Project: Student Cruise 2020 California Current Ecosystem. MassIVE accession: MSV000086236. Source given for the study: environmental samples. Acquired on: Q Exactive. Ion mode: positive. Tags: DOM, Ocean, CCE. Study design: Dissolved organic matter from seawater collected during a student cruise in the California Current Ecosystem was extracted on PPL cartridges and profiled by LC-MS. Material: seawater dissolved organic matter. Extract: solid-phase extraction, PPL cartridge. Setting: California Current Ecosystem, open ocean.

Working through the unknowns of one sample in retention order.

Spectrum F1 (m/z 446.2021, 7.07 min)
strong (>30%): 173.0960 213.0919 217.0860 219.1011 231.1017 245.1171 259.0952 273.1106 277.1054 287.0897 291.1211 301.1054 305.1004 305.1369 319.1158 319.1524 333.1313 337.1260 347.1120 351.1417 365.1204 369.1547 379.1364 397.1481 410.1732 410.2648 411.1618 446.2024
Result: The ion is C20H32NO10+. This ion alone may not settle the call.

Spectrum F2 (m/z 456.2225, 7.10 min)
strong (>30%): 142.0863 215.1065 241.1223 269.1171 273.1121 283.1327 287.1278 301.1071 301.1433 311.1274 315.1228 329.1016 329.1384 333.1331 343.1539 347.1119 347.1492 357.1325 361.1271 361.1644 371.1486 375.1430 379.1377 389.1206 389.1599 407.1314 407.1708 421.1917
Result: The ion is C22H34NO9+.

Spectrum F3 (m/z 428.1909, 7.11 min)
strong (>30%): 227.1068 [C15H15O2+] 231.1016 [C14H15O3+ (C6H15NO6 lost)] 245.1170 [C15H17O3+ (C5H13NO6 lost)] 255.1018 259.0966 273.1125 287.1278 [C17H19O4+ (C3H11NO5 lost)] 291.1230 [C16H19O5+ (C4H11NO4 lost)] 301.1073 [C17H17O5+ (C3H13NO4 lost)] 301.1435 [C18H21O4+ (C2H9NO5 lost)] 305.1383 [C17H21O5+ (C3H9NO4 lost)] 315.1223 315.1593 [C19H23O4+ (CH7NO5 lost)] 319.1175 [C17H19O6+ (C3H11NO3 lost)] 319.1545 [C18H23O5+ (C2H7NO4 lost)] 333.1333 [C18H21O6+ (C2H9NO3 lost)] 333.1698 [C19H25O5+ (CH5NO4 lost)] 343.1546 347.1122 [C18H19O7+ (C2H11NO2 lost)] 351.1437 [C18H23O7+ (C2H7NO2 lost)] 361.1276 361.1655 365.1594 [C19H25O7+ (CH5NO2 lost)] 379.1381 379.1765 393.1532 393.1918 411.1595
Result: C20H30NO9+; most likely C20H26O9 as [M+NH4]+. No structure assigned. Confidence 0.97.

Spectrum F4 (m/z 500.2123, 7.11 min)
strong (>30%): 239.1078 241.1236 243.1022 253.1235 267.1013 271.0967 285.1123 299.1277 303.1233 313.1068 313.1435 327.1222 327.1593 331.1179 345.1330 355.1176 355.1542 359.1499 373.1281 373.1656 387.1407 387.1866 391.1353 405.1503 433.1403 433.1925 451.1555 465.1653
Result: The ion is C23H34NO11+.

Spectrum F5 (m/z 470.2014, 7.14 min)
strong (>30%): 227.1071 [C15H15O2+] 255.1017 [C16H15O3+] 269.1177 273.1126 [C16H17O4+ (C6H15NO6 lost)] 283.0968 287.1282 [C17H19O4+ (C5H13NO6 lost)] 297.1125 301.1073 301.1439 [C18H21O4+ (C4H11NO6 lost)] 315.1232 325.1440 [C20H21O4+ (C2H11NO6 lost)] 329.1389 [C19H21O5+ (C3H11NO5 lost)] 343.1175 [C19H19O6+ (C3H13NO4 lost)] 343.1552 [C20H23O5+ (C2H9NO5 lost)] 347.1490 [C19H23O6+ (C3H9NO4 lost)] 357.1329 [C20H21O6+ (C2H11NO4 lost)] 357.1706 [C21H25O5+ (CH7NO5 lost)] 361.1281 [C19H21O7+ (C3H11NO3 lost)] 375.1436 [C20H23O7+ (C2H9NO3 lost)] 375.1817 [C21H27O6+ (CH5NO4 lost)] 389.1217 393.1522 403.1379 403.1772 421.1447 435.1537 435.2065 453.1679
Result: C22H32NO10+; most likely C22H28O10 as [M+NH4]+. No structure assigned. Confidence 0.97.

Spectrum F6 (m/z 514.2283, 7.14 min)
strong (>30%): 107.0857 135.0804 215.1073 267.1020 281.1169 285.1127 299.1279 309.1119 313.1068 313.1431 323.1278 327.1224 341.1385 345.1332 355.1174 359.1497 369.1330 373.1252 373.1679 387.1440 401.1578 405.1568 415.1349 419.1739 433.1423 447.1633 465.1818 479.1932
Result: Best ion formula, uncertain: C24H36NO11+.

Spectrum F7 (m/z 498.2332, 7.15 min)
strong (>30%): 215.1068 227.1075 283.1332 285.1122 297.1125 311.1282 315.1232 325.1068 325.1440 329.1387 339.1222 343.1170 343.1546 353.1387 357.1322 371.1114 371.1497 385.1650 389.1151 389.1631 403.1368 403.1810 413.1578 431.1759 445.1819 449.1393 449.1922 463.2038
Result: The ion is C24H36NO10+. A better scan would help confirm this.

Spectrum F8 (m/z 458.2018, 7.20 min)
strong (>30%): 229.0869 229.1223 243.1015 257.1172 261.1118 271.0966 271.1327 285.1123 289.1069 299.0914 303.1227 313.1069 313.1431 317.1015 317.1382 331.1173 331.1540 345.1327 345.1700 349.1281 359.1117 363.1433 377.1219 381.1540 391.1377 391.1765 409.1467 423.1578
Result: C21H32NO10+; most likely C21H28O10 as [M+NH4]+. No structure assigned.

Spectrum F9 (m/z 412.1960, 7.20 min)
strong (>30%): 215.1070 [C14H15O2+ (C6H15NO6 lost)] 229.1222 [C15H17O2+ (C5H13NO6 lost)] 257.1173 271.1331 [C17H19O3+ (C3H11NO5 lost)] 285.1124 [C17H17O4+ (C3H13NO4 lost)] 289.1437 [C17H21O4+ (C3H9NO4 lost)] 299.1281 [C18H19O4+ (C2H11NO4 lost)] 303.1228 [C17H19O5+ (C3H11NO3 lost)] 317.1385 [C18H21O5+ (C2H9NO3 lost)] 331.1542 [C19H23O5+ (CH7NO3 lost)] 335.1492 [C18H23O6+ (C2H7NO2 lost)] 345.1333 [C19H21O6+ (CH9NO2 lost)] 349.1650 [C19H25O6+ (CH5NO2 lost)] 363.1434 377.1595 [C20H25O7+ (H2O + NH3 lost)] 395.1693
medium (5-30%): 211.1120 [C15H15O+] 213.1273 [C15H17O+ (C5H13NO7 lost)] 239.1070 243.1017 243.1378 [C16H19O2+ (C4H11NO6 lost)] 275.1279 [C16H19O4+ (C4H11NO4 lost)] 299.1642 [C19H23O3+ (CH7NO5 lost)] 317.1747 [C19H25O4+ (CH5NO4 lost)] 331.1172 345.1704 359.1477 377.1974
Result: C20H30NO8+; most likely C20H26O8 as [M+NH4]+. No structure assigned. Confidence 0.99.

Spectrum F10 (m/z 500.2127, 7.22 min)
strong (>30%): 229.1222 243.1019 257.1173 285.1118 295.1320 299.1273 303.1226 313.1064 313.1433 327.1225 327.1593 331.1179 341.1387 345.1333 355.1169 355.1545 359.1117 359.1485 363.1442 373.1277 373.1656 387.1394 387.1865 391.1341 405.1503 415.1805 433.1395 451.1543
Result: The ion is C23H34NO11+. A better scan would help confirm this.

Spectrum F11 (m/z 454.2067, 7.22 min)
strong (>30%): 239.1074 [C16H15O2+] 253.1234 257.1176 [C16H17O3+ (C6H15NO6 lost)] 267.1013 271.1329 [C17H19O3+ (C5H13NO6 lost)] 281.1174 285.1125 299.1278 309.1120 [C19H17O4+ (C3H15NO5 lost)] 313.1432 [C19H21O4+ (C3H11NO5 lost)] 317.1016 317.1383 [C18H21O5+ (C4H11NO4 lost)] 327.1230 [C19H19O5+ (C3H13NO4 lost)] 331.1175 331.1541 [C19H23O5+ (C3H9NO4 lost)] 341.1381 [C20H21O5+ (C2H11NO4 lost)] 345.1336 [C19H21O6+ (C3H11NO3 lost)] 359.1489 [C20H23O6+ (C2H9NO3 lost)] 373.1274 373.1646 [C21H25O6+ (CH7NO3 lost)] 377.1601 [C20H25O7+ (C2H7NO2 lost)] 387.1434 [C21H23O7+ (CH9NO2 lost)] 387.1820 391.1746 405.1533 419.1637 419.2105 437.1788
Result: The ion is C22H32NO9+. Confidence 0.99.

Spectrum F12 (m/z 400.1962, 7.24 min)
strong (>30%): 217.1220 [C14H17O2+ (C5H13NO6 lost)] 227.1069 231.1015 245.1171 259.1331 [C16H19O3+ (C3H11NO5 lost)] 273.1124 [C16H17O4+ (C3H13NO4 lost)] 277.1436 [C16H21O4+ (C3H9NO4 lost)] 287.1279 [C17H19O4+ (C2H11NO4 lost)] 291.1230 [C16H19O5+ (C3H11NO3 lost)] 305.1385 [C17H21O5+ (C2H9NO3 lost)] 319.1173 [C17H19O6+ (C2H11NO2 lost)] 319.1541 [C18H23O5+ (CH7NO3 lost)] 323.1492 [C17H23O6+ (C2H7NO2 lost)] 333.1334 [C18H21O6+ (CH9NO2 lost)] 337.1646 [C18H25O6+ (CH5NO2 lost)] 351.1434 365.1595 [C19H25O7+ (H2O + NH3 lost)] 383.1701 [C19H27O8+ (NH3 lost)]
medium (5-30%): 189.0908 [C12H13O2+] 199.1116 [C14H15O+] 203.1066 [C13H15O2+ (C6H15NO6 lost)] 213.0912 [C14H13O2+ (C5H17NO6 lost)] 231.1371 255.1019 [C16H15O3+ (C3H15NO5 lost)] 259.0967 263.1280 [C15H19O4+ (C4H11NO4 lost)] 301.1072 [C17H17O5+ (C2H13NO3 lost)] 315.1227 [C18H19O5+ (CH11NO3 lost)]
Result: C19H30NO8+; most likely C19H26O8 as [M+NH4]+. No structure assigned. Confidence 0.98.

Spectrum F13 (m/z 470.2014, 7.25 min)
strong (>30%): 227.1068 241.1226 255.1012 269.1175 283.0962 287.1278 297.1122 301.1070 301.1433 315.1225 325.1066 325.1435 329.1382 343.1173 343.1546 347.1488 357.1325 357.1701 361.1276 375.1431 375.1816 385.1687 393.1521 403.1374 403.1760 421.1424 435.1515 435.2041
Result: C22H32NO10+; most likely C22H28O10 as [M+NH4]+. No structure assigned.

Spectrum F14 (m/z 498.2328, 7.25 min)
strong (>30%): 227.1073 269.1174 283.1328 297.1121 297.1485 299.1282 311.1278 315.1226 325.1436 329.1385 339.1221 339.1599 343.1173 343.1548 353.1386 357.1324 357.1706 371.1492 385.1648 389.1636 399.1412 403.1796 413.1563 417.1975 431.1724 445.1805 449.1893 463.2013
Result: The ion is C24H36NO10+. A better scan would help confirm this. Some main peaks are unassigned, so the spectrum may be mixed.

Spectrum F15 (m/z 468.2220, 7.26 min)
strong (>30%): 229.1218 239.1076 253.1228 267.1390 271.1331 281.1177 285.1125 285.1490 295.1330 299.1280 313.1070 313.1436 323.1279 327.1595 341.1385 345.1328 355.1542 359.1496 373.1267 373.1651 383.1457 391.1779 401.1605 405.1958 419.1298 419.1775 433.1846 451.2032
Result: C23H34NO9+; most likely C23H30O9 as [M+NH4]+. No structure assigned.

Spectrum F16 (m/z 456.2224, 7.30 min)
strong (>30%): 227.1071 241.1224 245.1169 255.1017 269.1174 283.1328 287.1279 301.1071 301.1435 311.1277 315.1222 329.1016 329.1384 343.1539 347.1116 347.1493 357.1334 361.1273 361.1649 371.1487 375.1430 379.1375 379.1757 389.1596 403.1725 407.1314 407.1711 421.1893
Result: C22H34NO9+; most likely C22H30O9 as [M+NH4]+. No structure assigned.

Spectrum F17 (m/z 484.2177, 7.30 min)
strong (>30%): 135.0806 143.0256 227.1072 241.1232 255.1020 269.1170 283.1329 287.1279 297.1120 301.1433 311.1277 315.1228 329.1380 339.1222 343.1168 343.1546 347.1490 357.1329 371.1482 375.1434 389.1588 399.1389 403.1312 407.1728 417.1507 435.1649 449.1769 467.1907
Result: The ion is C23H34NO10+.

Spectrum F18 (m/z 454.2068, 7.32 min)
strong (>30%): 119.0857 [C9H11+] 229.1221 [C15H17O2+] 239.1073 [C16H15O2+] 253.1235 257.1172 [C16H17O3+ (C6H15NO6 lost)] 267.1017 271.1327 [C17H19O3+ (C5H13NO6 lost)] 281.1174 285.1124 299.1277 313.1065 313.1436 [C19H21O4+ (C3H11NO5 lost)] 317.1382 [C18H21O5+ (C4H11NO4 lost)] 327.1228 [C19H19O5+ (C3H13NO4 lost)] 327.1591 [C20H23O4+ (C2H9NO5 lost)] 331.1543 [C19H23O5+ (C3H9NO4 lost)] 341.1382 [C20H21O5+ (C2H11NO4 lost)] 341.1752 [C21H25O4+ (CH7NO5 lost)] 345.1330 [C19H21O6+ (C3H11NO3 lost)] 359.1490 [C20H23O6+ (C2H9NO3 lost)] 373.1660 [C21H25O6+ (CH7NO3 lost)] 377.1605 [C20H25O7+ (C2H7NO2 lost)] 387.1433 391.1741 401.2034 405.1531 419.1646 437.1790
Result: C22H32NO9+; most likely C22H28O9 as [M+NH4]+. No structure assigned. Confidence 0.95.

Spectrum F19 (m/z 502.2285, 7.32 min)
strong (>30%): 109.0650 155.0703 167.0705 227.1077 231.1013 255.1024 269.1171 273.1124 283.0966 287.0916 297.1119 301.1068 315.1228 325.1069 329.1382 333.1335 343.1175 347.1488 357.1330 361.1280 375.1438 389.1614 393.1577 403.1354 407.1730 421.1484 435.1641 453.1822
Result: Likely calcium adduct ion: CaC18H39N4O8Na+. Confidence 0.50.
